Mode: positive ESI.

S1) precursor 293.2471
strong	81.070 [C6H9+]; 93.070 [C7H9+]; 95.086 [C7H11+]; 107.086 [C8H11+]; 109.101 [C8H13+]; 121.101 [C9H13+]; 135.117 [C10H15+]; 149.096 [C10H13O+]; 163.112 [C11H15O+]; 219.211 [C16H27+ (C3H6O2 lost)]; 243.211 [C18H27+ (CH6O2 lost)]; 261.221 [C18H29O+ (CH4O lost)]; 293.247 [precursor]
medium	67.055 [C5H7+]; 79.055 [C6H7+]; 131.086 [C10H11+]; 135.080 [C9H11O+]; 145.101 [C11H13+]
Tentatively the lipid FA 18:3 methyl ester (C19H32O2, [M+H]+). Confidence 0.51. RT 11.5 min.

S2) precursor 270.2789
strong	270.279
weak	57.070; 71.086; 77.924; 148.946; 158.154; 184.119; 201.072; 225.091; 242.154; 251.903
Best ion formula, uncertain: C17H36NO+. RT 11.8 min.

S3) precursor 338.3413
strong	338.341 [precursor]
medium	57.071 [C4H9+]; 69.071 [C5H9+]; 71.086 [C5H11+]; 81.070 [C6H9+]; 83.086 [C6H11+]; 95.086 [C7H11+]; 97.102 [C7H13+]; 109.101 [C8H13+]; 111.117 [C8H15+]; 135.117 [C10H15+]; 217.052; 303.304 [C22H39+ (H2O + NH3 lost)]; 321.315 [C22H41O+ (NH3 lost)]
weak	100.076 [C5H10NO+]; 114.092 [C6H12NO+]; 121.101 [C9H13+]; 149.133 [C11H17+]
Likely formula C22H43NO ([M+H]+, ion C22H44NO+). Class: Fatty Acyls. Confidence 0.95. RT 11.4 min.

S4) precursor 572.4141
strong	89.060; 191.107 [C12H15O2+]; 227.128 [C12H19O4+]; 283.154 [C15H23O5+]; 311.258 [C19H35O3+]; 537.379 [C31H53O7+ (H2O + NH3 lost)]
medium	74.097; 81.070 [C6H9+]; 95.086 [C7H11+]; 107.086 [C8H11+]; 109.102 [C8H13+]; 111.044 [C6H7O2+]; 145.123 [C8H17O2+]; 153.127 [C10H17O+]; 163.111 [C11H15O+]; 181.122 [C11H17O2+]; 301.165 [C15H25O6+]; 314.277
Best ion formula, uncertain: C31H58NO8+. RT 11.3 min.

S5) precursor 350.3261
strong	89.060; 151.096 [C6H15O4+]; 215.979
medium	57.071 [C4H9+]; 71.086 [C5H11+]; 133.086; 154.123 [C9H16NO+]; 333.300 [C19H41O4+ (NH3 lost)]
weak	81.071 [C6H9+]; 85.102 [C6H13+]; 95.086 [C7H11+]; 109.102 [C8H13+]; 110.105; 130.086; 262.188; 281.096; 290.249; 333.279
Best ion formula, uncertain: C19H44NO4+. Confidence 0.82. RT 11.3 min.

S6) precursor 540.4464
strong	89.060; 133.086; 327.201 [C14H31O8+]
medium	177.112
weak	57.071; 71.086; 74.097; 81.070; 85.102; 95.086 [C7H11+]; 109.101; 130.086; 239.149 [C10H23O6+]; 256.263 [C16H34NO+]; 283.175 [C12H27O7+]; 284.295; 311.295; 540.450 [precursor]
[M+NH4]+ of C28H58O8; a weak lead is CCCCCCCCCCCCCCOCCOCCOCCOCCOCCOCCOCCO or something close to it. Class: Organooxygen compounds. Confidence 0.59. RT 11.4 min.
Possible structures for C28H58O8 [M+NH4]+ (probability): 59% CCCCCCCCCCCCCCOCCOCCOCCOCCOCCOCCOCCO | 41% none of these

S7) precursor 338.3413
strong	338.341 [precursor]
medium	57.071 [C4H9+]; 69.071 [C5H9+]; 81.070 [C6H9+]; 83.086 [C6H11+]; 95.086 [C7H11+]; 97.102 [C7H13+]; 109.102 [C8H13+]; 111.117 [C8H15+]; 135.117 [C10H15+]; 303.304 [C22H39+ (H2O + NH3 lost)]; 321.315 [C22H41O+ (NH3 lost)]
weak	71.086 [C5H11+]; 100.076 [C5H10NO+]; 114.091 [C6H12NO+]; 121.101 [C9H13+]; 149.132 [C11H17+]; 256.263 [C16H34NO+ (C6H10 lost)]
Likely formula C22H43NO ([M+H]+, ion C22H44NO+). Class: Fatty Acyls. Confidence 0.95. RT 11.6 min.

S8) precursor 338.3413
strong	338.341 [precursor]
medium	57.071 [C4H9+]; 69.071 [C5H9+]; 71.086 [C5H11+]; 81.070 [C6H9+]; 83.086 [C6H11+]; 95.086 [C7H11+]; 97.102 [C7H13+]; 111.117 [C8H15+]; 135.117 [C10H15+]; 303.304 [C22H39+ (H2O + NH3 lost)]; 321.315 [C22H41O+ (NH3 lost)]
weak	100.076 [C5H10NO+]; 109.102 [C8H13+]; 111.081 [C7H11O+]; 114.092 [C6H12NO+]; 121.101 [C9H13+]; 149.132 [C11H17+]
Likely formula C22H43NO ([M+H]+, ion C22H44NO+). Class: Fatty Acyls. Confidence 0.95. RT 11.5 min.

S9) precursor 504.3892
strong	83.086 [C6H11+]; 175.096 [C8H15O4+]; 213.112 [C11H17O4+]; 214.929; 231.123 [C11H19O5+]; 313.274 [C19H37O3+]; 469.353 [C27H49O6+ (H2O + NH3 lost)]
medium	71.086 [C5H11+]; 111.081 [C7H11O+]; 157.086 [C8H13O3+]
weak	57.071 [C4H9+]; 69.071 [C5H9+]; 81.070 [C6H9+]; 85.102 [C6H13+]; 95.086 [C7H11+]; 109.101 [C8H13+]; 129.091 [C7H13O2+]; 239.237 [C16H31O+]
The ion is C27H54NO7+. Class: Glycerolipids. Confidence 1.00. RT 11.8 min.

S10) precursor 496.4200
strong	89.060; 133.086; 214.875; 283.175 [C12H27O7+]
medium	177.112
weak	57.071; 71.086; 73.065; 81.070; 87.045; 95.086; 109.102; 130.086; 195.122; 214.888; 221.138; 239.149; 479.392
Likely formula C26H54O7 ([M+NH4]+, ion C26H58NO7+). Class: Organooxygen compounds. Confidence 0.90. RT 11.4 min.
Possible structures for C26H54O7 [M+NH4]+ (probability): 30% 3,6,9,12,15,18-Hexaoxadotriacontan-1-ol, CCCCCCCCCCCCCCOCCOCCOCCOCCOCCOCCO | 7% CCCCCCCCCCCCC(C)OCCOCCOCCOCCOCCOCCO (in silico) | 63% none of these

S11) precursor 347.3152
strong	57.071 [C4H9+]; 71.086 [C5H11+]; 89.060; 151.096 [C6H15O4+]
medium	85.102 [C6H13+]; 130.086; 133.086; 215.881; 301.272; 329.267; 347.313 [precursor]
weak	81.070; 83.086 [C6H11+]; 95.086 [C7H11+]; 97.102 [C7H13+]; 107.071 [C4H11O3+]; 215.895; 311.256
[M+H]+ of C20H42O4; a weak lead is 2-[2-(2-tetradecoxyethoxy)ethoxy]ethanol, CCCCCCCCCCCCCCOCCOCCOCCO or something close to it. Class: Organooxygen compounds. Confidence 0.51. RT 11.6 min.
Possible structures for C20H42O4 [M+H]+ (probability): 51% 2-[2-(2-tetradecoxyethoxy)ethoxy]ethanol, CCCCCCCCCCCCCCOCCOCCOCCO | 49% none of these

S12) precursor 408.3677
strong	89.060; 133.086; 195.123 [C8H19O5+]; 214.772
medium	57.071 [C4H9+]; 71.086 [C5H11+]; 85.102 [C6H13+]; 214.759
weak	59.050 [C3H7O+]; 103.076; 107.071 [C4H11O3+]; 109.102; 130.086; 151.096 [C6H15O4+]; 177.112; 331.263; 391.342 [C22H47O5+ (NH3 lost)]; 408.364
Likely formula C22H46O5 ([M+NH4]+, ion C22H50NO5+). Class: Organooxygen compounds. Confidence 0.80. RT 11.5 min.
Possible structures for C22H46O5 [M+NH4]+ (probability): 29% 2-[2-[2-(2-tetradecoxyethoxy)ethoxy]ethoxy]ethanol, CCCCCCCCCCCCCCOCCOCCOCCOCCO | 3% CCCCCCCCCCCCC(C)OCCOCCOCCOCCO (in silico) | 68% none of these

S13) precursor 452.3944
strong	89.060; 133.086; 239.149 [C10H23O6+]
medium	177.112
weak	57.071; 71.086; 81.071; 85.102; 94.012; 98.128; 105.070; 107.071; 130.086; 151.097 [C6H15O4+]; 195.123 [C8H19O5+]; 360.301; 435.368; 439.484
Likely CCCCCCCCCCCCCCOCCOCCOCCOCCOCCO or a close isomer (C24H50O6, [M+NH4]+). Class: Organooxygen compounds. Confidence 0.75. RT 11.5 min.
Possible structures for C24H50O6 [M+NH4]+ (probability): 75% CCCCCCCCCCCCCCOCCOCCOCCOCCOCCO | 25% none of these

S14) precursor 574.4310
strong	245.138 [C12H21O5+]; 301.164 [C15H25O6+]; 313.274 [C19H37O3+]; 539.394 [C31H55O7+ (H2O + NH3 lost)]
medium	121.101 [C9H13+]; 139.112 [C9H15O+]; 163.112 [C11H15O+]; 227.128 [C12H19O4+]
weak	57.071 [C4H9+]; 69.071 [C5H9+]; 71.086 [C5H11+]; 81.070 [C6H9+]; 85.102 [C6H13+]; 95.086 [C7H11+]; 109.102 [C8H13+]; 111.117 [C8H15+]; 135.117 [C10H15+]; 181.122 [C11H17O2+]
Best ion formula, uncertain: C31H60NO8+. RT 11.6 min.

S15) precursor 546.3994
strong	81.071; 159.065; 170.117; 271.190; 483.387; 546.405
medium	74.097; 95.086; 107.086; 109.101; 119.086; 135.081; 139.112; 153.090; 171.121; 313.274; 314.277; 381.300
Low-mass fragments fit 139.112 C9H15O+, 135.081 C9H11O+, 119.086 C9H11+, 109.101 C8H13+, 107.086 C8H11+, 95.086 C7H11+, 81.071 C6H9+, 74.097 C4H12N+. RT 11.5 min.

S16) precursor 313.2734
strong	313.273 [precursor]
medium	57.071 [C4H9+]; 71.086 [C5H11+]; 83.086 [C6H11+]; 85.102 [C6H13+]; 95.086 [C7H11+]
weak	57.034 [C3H5O+]; 67.055 [C5H7+]; 69.070 [C5H9+]; 81.070 [C6H9+]; 97.102 [C7H13+]; 109.101 [C8H13+]; 133.101 [C10H13+]; 220.996; 221.013; 221.027; 221.037; 245.226
Likely the lipid MG 16:0 (C19H38O4, [M+H-H2O]+). Confidence 0.80. RT 11.7 min.

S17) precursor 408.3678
strong	89.060; 133.086; 195.123 [C8H19O5+]; 216.087; 216.100
medium	71.086 [C5H11+]; 85.102 [C6H13+]; 130.086; 391.342 [C22H47O5+ (NH3 lost)]; 408.362
weak	57.071 [C4H9+]; 69.071 [C5H9+]; 86.097; 107.071 [C4H11O3+]; 114.092; 146.118; 151.096 [C6H15O4+]; 177.112
[M+NH4]+ of C22H46O5; a weak lead is 2-[2-[2-(2-tetradecoxyethoxy)ethoxy]ethoxy]ethanol, CCCCCCCCCCCCCCOCCOCCOCCOCCO or something close to it. Class: Organooxygen compounds. Confidence 0.58. RT 11.6 min.
Possible structures for C22H46O5 [M+NH4]+ (probability): 58% 2-[2-[2-(2-tetradecoxyethoxy)ethoxy]ethoxy]ethanol, CCCCCCCCCCCCCCOCCOCCOCCOCCO | 42% none of these

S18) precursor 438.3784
strong	89.060; 133.086; 239.149 [C10H23O6+]
medium	177.112; 421.352 [C23H49O6+ (NH3 lost)]
weak	57.071 [C4H9+]; 69.070; 71.086 [C5H11+]; 81.070 [C6H9+]; 83.086; 85.102 [C6H13+]; 95.086; 109.101 [C8H13+]; 130.086; 151.096 [C6H15O4+]; 195.123 [C8H19O5+]; 314.250; 420.288
Likely formula C23H48O6 ([M+NH4]+, ion C23H52NO6+). Class: Organooxygen compounds. Confidence 0.87. RT 11.2 min.
Possible structures for C23H48O6 [M+NH4]+ (probability): 20% 2-[2-[2-[2-(2-tridecoxyethoxy)ethoxy]ethoxy]ethoxy]ethanol, CCCCCCCCCCCCCOCCOCCOCCOCCOCCO | 11% CCCCCCCCCCCC(C)OCCOCCOCCOCCOCCO (in silico) | 69% none of these

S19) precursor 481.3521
strong	97.102 [C7H13+]; 125.096 [C8H13O+]; 189.112 [C9H17O4+]; 215.043; 481.353 [precursor]
medium	55.055 [C4H7+]; 67.055 [C5H7+]; 69.071 [C5H9+]; 81.070 [C6H9+]; 83.086 [C6H11+]; 95.086 [C7H11+]; 107.086 [C8H11+]; 109.101 [C8H13+]; 121.101 [C9H13+]; 215.029; 227.128 [C12H19O4+]
weak	123.117 [C9H15+]; 135.117 [C10H15+]
Best ion formula, uncertain: C28H49O6+. Confidence 0.81. RT 11.4 min.

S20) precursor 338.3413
strong	338.341 [precursor]
medium	57.071 [C4H9+]; 69.071 [C5H9+]; 71.086 [C5H11+]; 81.070 [C6H9+]; 83.086 [C6H11+]; 95.086 [C7H11+]; 97.102 [C7H13+]; 111.117 [C8H15+]; 135.117 [C10H15+]; 303.304 [C22H39+ (H2O + NH3 lost)]; 321.315 [C22H41O+ (NH3 lost)]
weak	85.102 [C6H13+]; 100.076 [C5H10NO+]; 109.101 [C8H13+]; 114.092 [C6H12NO+]; 121.101 [C9H13+]; 149.132 [C11H17+]
Likely formula C22H43NO ([M+H]+, ion C22H44NO+). Class: Fatty Acyls. Confidence 0.96. RT 11.8 min.

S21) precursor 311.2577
strong	270.279; 311.258 [precursor]
medium	57.071 [C4H9+]; 67.055 [C5H7+]; 69.071 [C5H9+]; 81.070 [C6H9+]; 83.086 [C6H11+]; 93.070 [C7H9+]; 95.086 [C7H11+]; 97.102 [C7H13+]; 107.086 [C8H11+]; 109.101 [C8H13+]; 121.101 [C9H13+]; 123.117 [C9H15+]; 135.117 [C10H15+]; 279.232 [C18H31O2+ (CH4O lost)]
weak	71.086 [C5H11+]; 261.221 [C18H29O+ (CH6O2 lost)]
The ion is C19H35O3+. Confidence 1.00. RT 11.4 min.

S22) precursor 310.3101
strong	310.310 [precursor]
medium	214.825; 228.232 [C14H30NO+ (C6H10 lost)]
weak	57.071 [C4H9+]; 69.071 [C5H9+]; 72.045 [C3H6NO+]; 81.070 [C6H9+]; 83.086 [C6H11+]; 95.086 [C7H11+]; 97.102 [C7H13+]; 109.101 [C8H13+]; 111.117 [C8H15+]; 114.091 [C6H12NO+]; 128.107 [C7H14NO+]; 135.117 [C10H15+]; 142.122 [C8H16NO+]; 275.273 [C20H35+ (H2O + NH3 lost)]; 293.283 [C20H37O+ (NH3 lost)]
The ion is C20H40NO+. Confidence 1.00. RT 11.8 min.

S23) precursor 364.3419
strong	89.060; 151.096 [C6H15O4+]; 214.874; 347.315 [C20H43O4+ (NH3 lost)]
medium	57.071 [C4H9+]; 71.086 [C5H11+]; 83.086 [C6H11+]; 85.102 [C6H13+]; 130.087; 133.086; 214.887
weak	69.070 [C5H9+]; 81.070 [C6H9+]; 97.102 [C7H13+]; 100.113; 107.071 [C4H11O3+]; 282.279 [C18H36NO+ (C2H10O3 lost)]; 332.267
[M+NH4]+ of C20H42O4; a weak lead is 2-[2-(2-tetradecoxyethoxy)ethoxy]ethanol, CCCCCCCCCCCCCCOCCOCCOCCO or something close to it. Class: Organooxygen compounds. Confidence 0.57. RT 11.6 min.
Possible structures for C20H42O4 [M+NH4]+ (probability): 57% 2-[2-(2-tetradecoxyethoxy)ethoxy]ethanol, CCCCCCCCCCCCCCOCCOCCOCCO | 43% none of these

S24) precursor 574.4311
strong	163.112 [C11H15O+]; 173.096 [C12H13O+]; 191.107 [C12H15O2+]; 265.144 [C15H21O4+]; 283.154 [C15H23O5+]; 301.165 [C15H25O6+]; 313.274 [C19H37O3+]; 521.383 [C31H53O6+ (2 H2O + NH3 lost)]; 539.395 [C31H55O7+ (H2O + NH3 lost)]
medium	81.070 [C6H9+]; 83.086 [C6H11+]; 109.102 [C8H13+]; 111.044 [C6H7O2+]; 121.101 [C9H13+]; 145.101 [C11H13+]; 181.122 [C11H17O2+]; 227.127 [C12H19O4+]; 574.439 [precursor]
Best ion formula, uncertain: C31H60NO8+. RT 11.8 min.

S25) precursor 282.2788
strong	282.279 [precursor]
medium	72.045 [C3H6NO+]
weak	57.071 [C4H9+]; 69.071 [C5H9+]; 71.086 [C5H11+]; 81.070 [C6H9+]; 83.086 [C6H11+]; 95.086 [C7H11+]; 97.102 [C7H13+]; 100.076 [C5H10NO+]; 111.117 [C8H15+]; 114.092 [C6H12NO+]; 121.101 [C9H13+]; 128.107 [C7H14NO+]; 135.117 [C10H15+]; 221.001; 247.242 [C18H31+ (H2O + NH3 lost)]; 265.253 [C18H33O+ (NH3 lost)]
Tentatively the lipid FA 16:1 amide of dimethylamine (C18H35NO, [M+H]+). Confidence 0.58. RT 11.5 min.

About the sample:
Source given for the study: environmental samples
Material: algae extract 45% in marine DOM
Extract: PPL solid-phase extraction
Method: laboratory 8
Study: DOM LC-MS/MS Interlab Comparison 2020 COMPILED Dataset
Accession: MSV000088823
